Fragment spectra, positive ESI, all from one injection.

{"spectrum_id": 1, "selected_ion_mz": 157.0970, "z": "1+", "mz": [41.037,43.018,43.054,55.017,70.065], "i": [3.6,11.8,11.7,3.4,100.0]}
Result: C7H13N2O2+; most likely C7H12N2O2 as [M+H]+. No structure assigned. Estimated probability 0.82. Retention time: 1.4 min.
Assigned peaks: 43.018 C2H3O+ | 43.054 C3H7+ | 70.065 C4H8N+
Candidates for C7H12N2O2 [M+H]+, with the chance of each: CC(=O)NC1CCCNC1=O: 0.07 | 1-acetylpyrrolidine-2-carboxamide, CC(=O)N1CCCC1C(N)=O: 0.04 | other: 0.89

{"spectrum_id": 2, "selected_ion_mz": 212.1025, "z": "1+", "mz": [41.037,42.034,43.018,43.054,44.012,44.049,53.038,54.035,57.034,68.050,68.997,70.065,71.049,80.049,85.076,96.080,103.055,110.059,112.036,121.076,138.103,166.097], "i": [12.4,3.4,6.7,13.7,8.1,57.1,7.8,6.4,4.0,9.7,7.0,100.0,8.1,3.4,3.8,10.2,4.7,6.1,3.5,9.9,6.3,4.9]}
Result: Tentative composition C9H14N3O3+. Estimated probability 0.67. Retention time: 1.3 min.
Assigned peaks: 43.018 C2H3O+ | 43.054 C3H7+ | 44.049 C2H6N+ | 53.038 C4H5+ | 54.035 C3H4N+ | 68.050 C4H6N+ | 68.997 C3HO2+ | 70.065 C4H8N+ | 71.049 C4H7O+ | 96.080 C6H10N+ | 103.055 C8H7+ | 110.059 C6H8NO+ | 121.076 C7H9N2+ | 138.103 C7H12N3+ | 166.097 C8H12N3O+

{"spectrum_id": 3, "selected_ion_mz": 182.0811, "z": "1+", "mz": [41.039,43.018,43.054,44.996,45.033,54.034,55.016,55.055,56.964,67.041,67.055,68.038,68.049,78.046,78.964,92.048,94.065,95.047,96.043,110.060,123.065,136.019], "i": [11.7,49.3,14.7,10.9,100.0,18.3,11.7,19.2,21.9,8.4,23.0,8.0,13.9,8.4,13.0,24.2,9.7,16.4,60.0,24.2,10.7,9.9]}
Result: C9H12NO3+; most likely C9H12NO3 as [M]+. No structure assigned. A better scan would help confirm this. Estimated probability 0.73. Retention time: 1.3 min.
Assigned peaks: 41.039 C3H5+ | 43.018 C2H3O+ | 43.054 C3H7+ | 44.996 CHO2+ | 45.033 C2H5O+ | 54.034 C3H4N+ | 55.055 C4H7+ | 67.055 C5H7+ | 68.049 C4H6N+ | 92.048 C6H6N+ | 94.065 C6H8N+ | 96.043 C5H6NO+ | 110.060 C6H8NO+
Candidates for C9H12NO3 [M]+, with the chance of each: COc1ccc[n+](CCC(=O)O)c1 (in silico): 0.11 | COc1cc[n+](CCC(=O)O)cc1 (in silico): 0.05 | other: 0.84

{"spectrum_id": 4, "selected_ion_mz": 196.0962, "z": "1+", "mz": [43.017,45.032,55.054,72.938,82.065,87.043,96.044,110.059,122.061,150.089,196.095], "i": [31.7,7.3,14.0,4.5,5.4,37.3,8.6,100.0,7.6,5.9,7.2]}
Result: Composition C10H14NO3+; not identified further. Retention time: 1.4 min.

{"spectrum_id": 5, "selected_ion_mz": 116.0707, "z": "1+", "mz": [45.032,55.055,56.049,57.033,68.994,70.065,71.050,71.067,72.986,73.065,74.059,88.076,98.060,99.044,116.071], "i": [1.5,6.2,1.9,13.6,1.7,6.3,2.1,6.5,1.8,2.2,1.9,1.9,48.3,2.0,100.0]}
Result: C5H10NO2+; most likely C5H9NO2 as [M+H]+. No structure assigned. Estimated probability 0.86. Retention time: 1.3 min.
Assigned peaks: 55.055 C4H7+ | 57.033 C3H5O+ | 70.065 C4H8N+ | 71.050 C4H7O+ | 73.065 C4H9O+ | 98.060 C5H8NO+ | 99.044 C5H7O2+ | 116.071 C5H10NO2+ precursor

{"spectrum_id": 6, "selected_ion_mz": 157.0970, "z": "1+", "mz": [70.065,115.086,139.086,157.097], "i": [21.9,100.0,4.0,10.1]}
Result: C7H13N2O2+; most likely C7H12N2O2 as [M+H]+. No structure assigned. Estimated probability 0.84. Retention time: 1.4 min.
Assigned peaks: 70.065 C4H8N+ | 115.086 C5H11N2O+ | 157.097 C7H13N2O2+ precursor
Candidates for C7H12N2O2 [M+H]+, with the chance of each: CC(=O)NC1CCCNC1=O: 0.33 | other: 0.67

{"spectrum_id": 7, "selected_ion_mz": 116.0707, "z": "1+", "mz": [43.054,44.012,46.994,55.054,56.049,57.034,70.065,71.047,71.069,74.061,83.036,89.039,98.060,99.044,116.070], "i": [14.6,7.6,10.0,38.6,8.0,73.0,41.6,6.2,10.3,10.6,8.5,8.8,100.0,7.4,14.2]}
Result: C5H10NO2+; most likely C5H9NO2 as [M+H]+. No structure assigned. Estimated probability 0.88. Retention time: 1.3 min.
Assigned peaks: 43.054 C3H7+ | 55.054 C4H7+ | 56.049 C3H6N+ | 57.034 C3H5O+ | 70.065 C4H8N+ | 98.060 C5H8NO+ | 99.044 C5H7O2+ | 116.070 C5H10NO2+ precursor

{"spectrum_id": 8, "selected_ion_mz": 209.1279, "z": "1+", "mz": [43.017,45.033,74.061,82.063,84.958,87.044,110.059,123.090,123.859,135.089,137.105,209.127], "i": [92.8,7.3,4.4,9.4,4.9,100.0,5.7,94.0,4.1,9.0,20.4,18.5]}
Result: Composition C11H17N2O2+; not identified further. A better scan would help confirm this. Estimated probability 0.94. Retention time: 1.4 min.
Assigned peaks: 43.017 C2H3O+ | 45.033 C2H5O+ | 74.061 C3H8NO+ | 87.044 C4H7O2+ | 110.059 C6H8NO+ | 209.127 C11H17N2O2+ precursor

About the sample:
Sample origin: Penicillium atrosanguineum
Acquired on: 6545 Q-TOF LC/MS
Preparation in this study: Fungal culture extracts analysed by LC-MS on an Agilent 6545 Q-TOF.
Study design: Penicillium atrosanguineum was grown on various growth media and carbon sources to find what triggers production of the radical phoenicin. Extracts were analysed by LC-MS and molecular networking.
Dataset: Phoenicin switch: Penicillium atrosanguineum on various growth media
